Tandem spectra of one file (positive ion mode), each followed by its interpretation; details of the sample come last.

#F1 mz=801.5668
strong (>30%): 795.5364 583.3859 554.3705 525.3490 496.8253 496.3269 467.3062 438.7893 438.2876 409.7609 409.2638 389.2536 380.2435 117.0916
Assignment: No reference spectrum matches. No formula scored well. Small ions: 117.0916 C6H13O2+. RT 14.0 min.

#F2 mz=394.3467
strong (>30%): 394.3466 [precursor]
medium (5-30%): 323.2589 134.0963 [C9H12N+]
weak (<5%): 324.2639 322.2532 [C23H32N+ (loss of C5H12)] 135.0994 106.0642
Assignment: [M+H]+ of C28H43N, probably DODPA, CC(C)(C)CC(C)(C)c1ccc(Nc2ccc(C(C)(C)CC(C)(C)C)cc2)cc1. RT 14.2 min.
Possible structures for C28H43N [M+H]+ (probability): DODPA, CC(C)(C)CC(C)(C)c1ccc(Nc2ccc(C(C)(C)CC(C)(C)C)cc2)cc1 71% | CCCCCC(C)(C)c1ccc(Nc2ccc(C(C)(C)CCCCC)cc2)cc1 12% | CCC(C)(C)C(C)(C)c1ccc(Nc2ccc(C(C)(C)C(C)(C)CC)cc2)cc1 4% | not listed 13%

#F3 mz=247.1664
strong (>30%): 124.0864 [C6H10N3+]
medium (5-30%): 165.1124 [C8H13N4+ (loss of C4H6N2)] 149.0875 148.0855 [C8H10N3+ (loss of C4H9N3)] 125.0897 107.0596 [C6H7N2+]
weak (<5%): 189.1105
Assignment: Best ion formula, uncertain: C12H19N6+. RT 16.2 min.

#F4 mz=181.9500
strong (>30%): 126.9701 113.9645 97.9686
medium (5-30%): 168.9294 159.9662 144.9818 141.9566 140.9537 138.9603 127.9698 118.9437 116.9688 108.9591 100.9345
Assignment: Likely inorganic or metal-containing ion. This scan alone may not settle the call. RT 16.5 min.

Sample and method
Organisms in the study include: Homo sapiens, Rattus norvegicus
Acquired on: maXis
Preparation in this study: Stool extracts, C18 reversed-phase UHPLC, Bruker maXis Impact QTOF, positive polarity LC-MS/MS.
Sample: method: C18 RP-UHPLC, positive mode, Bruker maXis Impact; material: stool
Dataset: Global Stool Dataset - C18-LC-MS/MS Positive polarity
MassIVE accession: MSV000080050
